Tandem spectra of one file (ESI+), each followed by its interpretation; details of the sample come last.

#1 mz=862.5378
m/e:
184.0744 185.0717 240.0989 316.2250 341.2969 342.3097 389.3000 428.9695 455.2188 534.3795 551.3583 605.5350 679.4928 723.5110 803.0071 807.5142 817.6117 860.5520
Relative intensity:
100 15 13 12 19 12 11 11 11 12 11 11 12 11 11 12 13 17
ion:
- - [C8H19NO5P+] - - - - - [C23H36O7P+] [C31H52NO6+] [C31H51O8+] [C35H73O7+] - - - - - -
Result: Best ion formula, uncertain: C44H81NO13P+. This scan alone may not settle the call. Confidence 0.68. Retention time: 499 s.

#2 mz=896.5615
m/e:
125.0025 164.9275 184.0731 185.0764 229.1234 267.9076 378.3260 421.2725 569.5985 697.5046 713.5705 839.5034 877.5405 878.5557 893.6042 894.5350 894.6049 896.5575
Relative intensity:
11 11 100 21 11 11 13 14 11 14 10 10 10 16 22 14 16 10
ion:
- - - - [C15H17O2+] - - - [C41H77+] - [C45H77O6+] [C45H76O12P+ loss of C3H7N] - [C48H81NO11P+ loss of H2O] - - - [C48H83NO12P+ precursor]
Result: Best ion formula, uncertain: C48H83NO12P+. Confidence 0.58. Retention time: 501 s.

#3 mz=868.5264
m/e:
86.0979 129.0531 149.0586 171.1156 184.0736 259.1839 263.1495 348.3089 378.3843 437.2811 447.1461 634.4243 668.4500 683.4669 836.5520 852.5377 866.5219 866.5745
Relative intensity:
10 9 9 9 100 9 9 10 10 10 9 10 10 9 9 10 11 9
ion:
- - - - - - [C12H23O6+] [C19H42NO4+] - [C25H42O4P+] - [C36H61NO6P+] - - - - - -
Result: Best ion formula, uncertain: C46H79NO12P+. This scan alone may not settle the call. Confidence 0.68. Retention time: 502 s.
Chance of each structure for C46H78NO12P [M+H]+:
- CCC=CCC=CCC=CCC=CCCCCC(=O)OCC(COP(=O)([O-])OCC[N+](C)(C)C)OC(=O)CCCC=CCC1C(O)CC(O)OC1C=CC(O)CCCCC (0.08)
- CCC=CCC=CCC=CCC=CCCCCC(=O)OC(COC(=O)CCCC=CCC1C(O)CC(O)OC1C=CC(O)CCCCC)COP(=O)([O-])OCC[N+](C)(C)C (0.08)
- CCCCCC(O)C=CC=CC=CC=CC(O)C(O)CCCC(=O)OC(COC(=O)CCCCCCCCc1oc(CCC)c(C)c1C)COP(=O)([O-])OCC[N+](C)(C)C (0.04)
- none of these (0.80)

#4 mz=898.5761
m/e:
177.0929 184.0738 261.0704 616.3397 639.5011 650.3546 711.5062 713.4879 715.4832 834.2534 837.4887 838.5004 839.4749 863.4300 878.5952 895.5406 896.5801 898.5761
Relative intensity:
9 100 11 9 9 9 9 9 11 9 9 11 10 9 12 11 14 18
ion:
- - - - - - - - - - - [C45H75O12P+•] - - - - - [C48H85NO12P+ precursor]
Result: The ion is C48H85NO12P+. This scan alone may not settle the call. Confidence 0.92. Retention time: 505 s.

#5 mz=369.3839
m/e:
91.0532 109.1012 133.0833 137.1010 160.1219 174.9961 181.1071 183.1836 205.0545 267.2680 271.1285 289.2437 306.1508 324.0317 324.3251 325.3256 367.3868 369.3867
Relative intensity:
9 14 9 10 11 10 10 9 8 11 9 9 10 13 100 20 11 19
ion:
[C7H7+] [C8H13+] - - - - - - - [C18H35O+] - - - - [C21H42NO+ loss of C2H7N] - - [C23H49N2O+ precursor]
Result: C23H49N2O+; most likely C23H48N2O as [M+H]+. No structure assigned. Confidence 0.74. Retention time: 507 s.
Chance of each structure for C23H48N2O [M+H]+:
- Stearamidopropyl dimethylamine, CCCCCCCCCCCCCCCCCC(=O)NCCCN(C)C (0.46)
- N-[3-(dimethylamino)propyl]-16-methylheptadecanamide, CC(C)CCCCCCCCCCCCCCC(=O)NCCCN(C)C (0.12)
- N-[1-(dimethylamino)propan-2-yl]octadecanamide, CCCCCCCCCCCCCCCCCC(=O)NC(C)CN(C)C (0.07)
- none of these (0.35)

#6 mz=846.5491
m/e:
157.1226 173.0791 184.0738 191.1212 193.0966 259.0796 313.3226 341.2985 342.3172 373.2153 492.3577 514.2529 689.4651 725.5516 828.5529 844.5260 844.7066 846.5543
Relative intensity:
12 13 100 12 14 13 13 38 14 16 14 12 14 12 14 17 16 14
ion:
[C9H17O2+] - - - - - - - [C24H40N+] - - - [C36H68NO9P+•] - - - - [C44H81NO12P+ precursor]
Result: Best ion formula, uncertain: C44H81NO12P+. Confidence 0.68. Retention time: 508 s.

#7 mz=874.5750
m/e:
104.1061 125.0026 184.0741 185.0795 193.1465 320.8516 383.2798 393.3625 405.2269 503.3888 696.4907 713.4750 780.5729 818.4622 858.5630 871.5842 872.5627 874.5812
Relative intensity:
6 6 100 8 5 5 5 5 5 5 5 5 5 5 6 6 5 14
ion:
[C5H14NO+] - - - - - [C22H39O5+] - - - - [C39H70O9P+] - - - - - [C46H85NO12P+ precursor]
Result: Best ion formula, uncertain: C46H85NO12P+. This scan alone may not settle the call. Confidence 0.78. Retention time: 512 s.

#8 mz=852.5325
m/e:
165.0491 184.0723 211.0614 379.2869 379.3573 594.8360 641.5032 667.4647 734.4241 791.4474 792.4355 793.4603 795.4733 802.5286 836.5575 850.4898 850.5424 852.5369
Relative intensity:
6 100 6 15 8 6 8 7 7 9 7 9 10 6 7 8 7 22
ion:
- - [C10H11O5+] - [C25H47O2+] - [C41H70O3P+] - - - - [C43H70O11P+ loss of C3H9N] - - - - - [C46H79NO11P+ precursor]
Result: Best ion formula, uncertain: C46H79NO11P+. This scan alone may not settle the call. Confidence 0.79. Retention time: 517 s.

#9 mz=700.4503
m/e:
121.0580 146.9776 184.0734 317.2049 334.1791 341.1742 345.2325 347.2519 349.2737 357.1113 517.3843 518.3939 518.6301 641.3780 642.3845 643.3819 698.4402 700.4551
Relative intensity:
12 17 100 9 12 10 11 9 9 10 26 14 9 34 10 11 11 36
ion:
- - - - - - - - [C22H37O3+] - [C30H54NaO5+] - - [C32H59NaO9P+ loss of C3H9N] - - - [C35H68NNaO9P+ precursor]
Result: Best ion formula, uncertain: C35H68NNaO9P+. Another ion of the same compound would help confirm this. Confidence 0.73. Retention time: 519 s.

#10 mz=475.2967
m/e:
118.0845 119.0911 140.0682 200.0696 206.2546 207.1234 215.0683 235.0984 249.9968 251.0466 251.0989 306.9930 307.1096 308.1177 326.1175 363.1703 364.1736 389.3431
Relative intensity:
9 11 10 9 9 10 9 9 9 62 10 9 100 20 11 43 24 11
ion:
- - - - - - - - - [C12H12O4P+] - - [C16H20O4P+] [C16H21O4P+•] - [C20H28O4P+] - -
Result: C28H44O4P+; most likely C28H43O4P as [M+H]+. No structure assigned. Class: Organic phosphoric acids and derivatives. Confidence 0.73. Retention time: 519 s.
Chance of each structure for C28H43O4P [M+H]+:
- CC(C)(C)CC(C)(C)c1ccc(OP(=O)(O)Oc2ccc(C(C)(C)CC(C)(C)C)cc2)cc1 (0.20)
- bis(2,4-ditert-butylphenyl) hydrogen phosphate, CC(C)(C)c1ccc(OP(=O)(O)Oc2ccc(C(C)(C)C)cc2C(C)(C)C)c(C(C)(C)C)c1 (0.10)
- none of these (0.70)

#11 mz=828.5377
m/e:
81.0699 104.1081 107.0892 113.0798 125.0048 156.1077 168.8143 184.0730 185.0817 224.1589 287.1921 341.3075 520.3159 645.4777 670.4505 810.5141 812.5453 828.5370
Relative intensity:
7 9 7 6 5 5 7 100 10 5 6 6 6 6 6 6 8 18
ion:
[C6H9+] - - - - - - - [C9H13O4+] - - - - - - - - [C44H79NO11P+ precursor]
Result: Likely the lipid PC 36:5;O3 (C44H78NO11P, [M+H]+). Confidence 0.75. Retention time: 526 s.

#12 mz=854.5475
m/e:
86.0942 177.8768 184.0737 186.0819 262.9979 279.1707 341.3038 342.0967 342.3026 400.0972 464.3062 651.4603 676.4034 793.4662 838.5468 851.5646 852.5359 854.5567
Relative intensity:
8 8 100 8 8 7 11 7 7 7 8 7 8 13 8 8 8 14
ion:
- - - - - [C13H28O4P+] [C21H41O3+] - - - - [C34H68O9P+] - - - - - [C46H81NO11P+ precursor]
Result: Tentatively the lipid PC 38:6;O3 (C46H80NO11P, [M+H]+). This scan alone may not settle the call. Confidence 0.68. Retention time: 526 s.

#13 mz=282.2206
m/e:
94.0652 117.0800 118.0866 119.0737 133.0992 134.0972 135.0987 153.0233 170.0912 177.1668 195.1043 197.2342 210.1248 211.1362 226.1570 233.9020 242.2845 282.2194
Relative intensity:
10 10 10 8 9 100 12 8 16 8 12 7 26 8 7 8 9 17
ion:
[C6H8N+] - - - - [C9H12N+] - - - - - - - - - - - [C20H28N+ precursor]
Result: [M+H]+ of C20H27N; best candidate, uncertain: DBDPA, CC(C)(C)c1ccc(Nc2ccc(C(C)(C)C)cc2)cc1. Class: Benzene and substituted derivatives. Confidence 0.56. Retention time: 532 s.
Chance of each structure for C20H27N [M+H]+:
- DBDPA, CC(C)(C)c1ccc(Nc2ccc(C(C)(C)C)cc2)cc1 (0.56)
- N-phenyl-4-(2,4,4-trimethylpentan-2-yl)aniline, CC(C)(C)CC(C)(C)c1ccc(Nc2ccccc2)cc1 (0.23)
- none of these (0.21)

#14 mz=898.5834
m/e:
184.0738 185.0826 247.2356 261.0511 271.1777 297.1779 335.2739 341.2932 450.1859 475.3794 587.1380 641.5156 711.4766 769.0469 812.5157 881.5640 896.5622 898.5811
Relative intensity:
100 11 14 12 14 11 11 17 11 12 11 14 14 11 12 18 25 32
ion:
- [C12H11NO+•] - [C10H14O6P+] - - [C25H35+] - - [C30H51O4+] - - [C36H72O11P+] - [C44H77O11P+•] - - [C48H85NO12P+ precursor]
Result: Best ion formula, uncertain: C48H85NO12P+. This scan alone may not settle the call. Confidence 0.88. Retention time: 535 s.

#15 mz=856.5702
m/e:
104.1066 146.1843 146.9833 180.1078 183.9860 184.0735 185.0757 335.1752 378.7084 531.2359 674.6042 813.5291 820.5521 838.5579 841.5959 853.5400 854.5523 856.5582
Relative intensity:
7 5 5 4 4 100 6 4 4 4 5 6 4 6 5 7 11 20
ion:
[C5H14NO+] - [C4H4O4P+] - - - - [C19H28O3P+] - [C25H40O10P+] - [C44H78O11P+ loss of C2H5N] [C46H79NO9P+ loss of 2 H2O] [C46H81NO10P+ loss of H2O] - - - -
Result: Likely the lipid PC 38:5;O3 (C46H82NO11P, [M+H]+). Confidence 0.75. Retention time: 538 s.

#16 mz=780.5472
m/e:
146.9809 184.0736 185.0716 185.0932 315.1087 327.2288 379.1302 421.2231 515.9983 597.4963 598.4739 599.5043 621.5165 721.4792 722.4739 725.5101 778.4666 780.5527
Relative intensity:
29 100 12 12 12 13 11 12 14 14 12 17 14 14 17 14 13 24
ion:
- - - [C6H18O4P+] - [C15H36O5P+] [C19H24O6P+] - - - - [C39H67O4+] - [C41H70O8P+ loss of C3H9N] [C40H69NO8P+ loss of C4H10] [C41H74O8P+ loss of C3H5N] - [C44H79NO8P+ precursor]
Result: C44H79NO8P+; most likely C44H78NO8P as [M+H]+. No structure assigned. This scan alone may not settle the call. Confidence 0.77. Retention time: 550 s.

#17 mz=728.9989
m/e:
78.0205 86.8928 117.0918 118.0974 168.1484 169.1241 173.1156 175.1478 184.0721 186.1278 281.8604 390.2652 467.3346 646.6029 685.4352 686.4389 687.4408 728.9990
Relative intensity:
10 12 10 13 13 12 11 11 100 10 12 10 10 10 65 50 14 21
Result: Fragments with one fitting formula: 118.0974 C4H12N3O+, 117.0918 C6H13O2+. Formula: undetermined. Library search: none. Retention time: 569 s.

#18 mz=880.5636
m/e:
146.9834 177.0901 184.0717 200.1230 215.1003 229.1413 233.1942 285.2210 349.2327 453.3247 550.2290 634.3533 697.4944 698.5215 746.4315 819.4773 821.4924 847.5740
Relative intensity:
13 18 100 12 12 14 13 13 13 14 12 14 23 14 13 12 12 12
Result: Best ion formula, uncertain: C48H83NO11P+. This scan alone may not settle the call. Retention time: 569 s.

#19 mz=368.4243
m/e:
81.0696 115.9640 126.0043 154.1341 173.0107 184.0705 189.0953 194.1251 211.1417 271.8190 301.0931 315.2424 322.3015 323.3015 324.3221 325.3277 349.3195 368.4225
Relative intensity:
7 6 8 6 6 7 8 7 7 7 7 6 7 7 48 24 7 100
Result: Best ion formula, uncertain: C25H54N+. This scan alone may not settle the call. Retention time: 573 s.

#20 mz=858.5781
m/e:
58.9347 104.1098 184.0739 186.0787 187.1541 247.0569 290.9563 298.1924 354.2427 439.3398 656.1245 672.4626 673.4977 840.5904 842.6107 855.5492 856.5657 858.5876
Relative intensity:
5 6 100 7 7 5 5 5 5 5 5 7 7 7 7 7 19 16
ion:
- - - - - [C6H16O8P+] - - [C23H32NO2+] [C26H47O5+] - [C36H67NO8P+] [C34H74O10P+] - - - - [C46H85NO11P+ precursor]
Result: Best ion formula, uncertain: C46H85NO11P+. This scan alone may not settle the call. Confidence 0.86. Retention time: 574 s.

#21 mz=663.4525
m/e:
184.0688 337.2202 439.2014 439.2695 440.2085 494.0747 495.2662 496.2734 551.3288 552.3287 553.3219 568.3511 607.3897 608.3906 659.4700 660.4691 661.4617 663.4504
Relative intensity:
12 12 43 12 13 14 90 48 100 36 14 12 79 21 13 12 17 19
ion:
- - [C26H32O4P+] - [C26H33O4P+•] - [C30H40O4P+] [C30H41O4P+•] [C34H48O4P+] - - - [C38H56O4P+ loss of C4H8] - - - - [C42H64O4P+ precursor]
Result: [M+H]+ of C42H63O4P; probably Tris(2,4-di-tert-butylphenyl)phosphate, CC(C)(C)c1ccc(OP(=O)(Oc2ccc(C(C)(C)C)cc2C(C)(C)C)Oc2ccc(C(C)(C)C)cc2C(C)(C)C)c(C(C)(C)C)c1 or a near isomer. Class: Organic phosphoric acids and derivatives. Confidence 0.75. Retention time: 579 s.
Chance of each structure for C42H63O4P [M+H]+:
- Tris(2,4-di-tert-butylphenyl)phosphate, CC(C)(C)c1ccc(OP(=O)(Oc2ccc(C(C)(C)C)cc2C(C)(C)C)Oc2ccc(C(C)(C)C)cc2C(C)(C)C)c(C(C)(C)C)c1 (0.43)
- tris(2,6-ditert-butylphenyl) phosphate, CC(C)(C)c1cccc(C(C)(C)C)c1OP(=O)(Oc1c(C(C)(C)C)cccc1C(C)(C)C)Oc1c(C(C)(C)C)cccc1C(C)(C)C (0.04)
- none of these (0.53)

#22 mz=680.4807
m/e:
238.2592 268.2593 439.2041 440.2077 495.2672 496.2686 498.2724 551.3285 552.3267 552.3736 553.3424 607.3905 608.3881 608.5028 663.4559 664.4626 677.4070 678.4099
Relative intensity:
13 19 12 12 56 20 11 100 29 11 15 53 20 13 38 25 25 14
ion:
- - [C26H32O4P+] - [C30H40O4P+] - - [C34H48O4P+] [C33H47NO4P+] [C35H53O3P+•] [C34H50O4P+] [C38H56O4P+ loss of C4H11N] [C37H55NO4P+ loss of C5H12] - [C42H64O4P+ loss of NH3] [C42H65O4P+•] - -
Result: Best ion formula, uncertain: C42H67NO4P+. Confidence 0.58. Retention time: 580 s.

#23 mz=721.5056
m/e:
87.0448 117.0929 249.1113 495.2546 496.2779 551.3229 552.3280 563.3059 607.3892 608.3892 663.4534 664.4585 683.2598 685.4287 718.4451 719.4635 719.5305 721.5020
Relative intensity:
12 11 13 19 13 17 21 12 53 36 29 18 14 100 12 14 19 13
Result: Best ion formula, uncertain: C44H70N2O4P+. Another ion of the same compound would help confirm this. Retention time: 582 s.

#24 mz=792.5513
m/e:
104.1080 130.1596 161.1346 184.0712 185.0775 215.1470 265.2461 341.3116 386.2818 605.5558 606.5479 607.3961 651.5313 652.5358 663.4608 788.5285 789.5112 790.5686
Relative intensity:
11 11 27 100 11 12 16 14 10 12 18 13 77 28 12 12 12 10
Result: Best ion formula, uncertain: C45H79NO8P+. Retention time: 590 s.

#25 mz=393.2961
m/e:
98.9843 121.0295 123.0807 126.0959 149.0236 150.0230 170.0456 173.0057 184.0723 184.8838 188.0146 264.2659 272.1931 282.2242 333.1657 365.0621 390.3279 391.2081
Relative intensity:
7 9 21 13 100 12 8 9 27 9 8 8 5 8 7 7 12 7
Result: The ion is C22H42NaO4+. This scan alone may not settle the call. Retention time: 592 s.

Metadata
Source: Mus musculus
Instrument: maXis
Study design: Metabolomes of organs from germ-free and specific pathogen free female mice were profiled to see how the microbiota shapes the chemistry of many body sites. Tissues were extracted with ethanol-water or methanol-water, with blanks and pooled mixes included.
Sex: female
Health: healthy
Genotype: specific pathogen free
Extract: ethanol-water (9:1)
Method: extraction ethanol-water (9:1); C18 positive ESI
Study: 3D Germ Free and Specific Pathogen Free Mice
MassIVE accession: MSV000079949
